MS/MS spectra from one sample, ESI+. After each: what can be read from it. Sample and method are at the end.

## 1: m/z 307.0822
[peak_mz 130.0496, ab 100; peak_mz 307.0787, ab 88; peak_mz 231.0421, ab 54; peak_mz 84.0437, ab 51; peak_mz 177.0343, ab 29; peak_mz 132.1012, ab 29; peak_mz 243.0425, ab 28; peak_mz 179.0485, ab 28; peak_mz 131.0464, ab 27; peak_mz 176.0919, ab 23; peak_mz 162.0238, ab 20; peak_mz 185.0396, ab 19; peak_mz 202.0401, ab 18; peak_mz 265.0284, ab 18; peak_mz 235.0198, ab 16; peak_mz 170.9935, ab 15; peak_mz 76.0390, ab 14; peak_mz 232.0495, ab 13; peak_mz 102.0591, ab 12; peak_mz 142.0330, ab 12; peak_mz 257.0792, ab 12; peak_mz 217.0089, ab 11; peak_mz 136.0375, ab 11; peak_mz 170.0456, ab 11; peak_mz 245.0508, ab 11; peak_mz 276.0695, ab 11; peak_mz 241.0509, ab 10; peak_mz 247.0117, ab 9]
Losses from the precursor: C2H5NO2 to 232.0495. Fragments with one fitting formula: 84.0437 C4H6NO+, 76.0390 C2H6NO2+. Often a marker: 84.0437 (glutamate or glutamine fragment); isomers are possible. Retention 0.6 min.

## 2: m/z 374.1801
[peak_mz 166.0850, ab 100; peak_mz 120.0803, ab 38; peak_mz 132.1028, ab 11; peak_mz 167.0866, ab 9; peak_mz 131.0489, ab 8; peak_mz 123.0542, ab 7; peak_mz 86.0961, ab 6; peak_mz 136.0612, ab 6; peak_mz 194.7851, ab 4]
Fragments with one fitting formula: 120.0803 C8H10N+, 86.0961 C5H12N+. Often a marker: 120.0803 (phenylalanine immonium); isomers are possible. Retention 0.6 min.

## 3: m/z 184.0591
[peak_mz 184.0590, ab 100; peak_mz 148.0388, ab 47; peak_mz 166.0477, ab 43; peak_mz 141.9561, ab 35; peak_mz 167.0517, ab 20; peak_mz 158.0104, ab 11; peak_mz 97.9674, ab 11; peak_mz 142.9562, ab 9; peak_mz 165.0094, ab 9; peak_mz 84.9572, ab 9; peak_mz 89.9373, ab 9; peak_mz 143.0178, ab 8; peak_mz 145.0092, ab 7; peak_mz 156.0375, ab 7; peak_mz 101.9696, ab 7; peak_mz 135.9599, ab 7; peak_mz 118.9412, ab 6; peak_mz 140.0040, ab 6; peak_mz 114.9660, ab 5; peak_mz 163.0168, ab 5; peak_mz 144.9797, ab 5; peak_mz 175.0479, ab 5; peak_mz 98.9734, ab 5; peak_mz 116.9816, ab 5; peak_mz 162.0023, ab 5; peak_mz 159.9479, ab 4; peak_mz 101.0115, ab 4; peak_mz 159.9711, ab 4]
Tentative composition C8H10NO4+. Retention 1.0 min.

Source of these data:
Source: Mus musculus
Acquired on: maXis
Preparation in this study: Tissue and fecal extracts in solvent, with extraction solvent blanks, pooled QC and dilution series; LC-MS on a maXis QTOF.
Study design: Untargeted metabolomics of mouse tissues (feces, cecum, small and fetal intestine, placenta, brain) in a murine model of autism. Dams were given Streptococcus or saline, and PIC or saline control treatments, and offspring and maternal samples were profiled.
Dataset: CalTech murine model autism study
Tags: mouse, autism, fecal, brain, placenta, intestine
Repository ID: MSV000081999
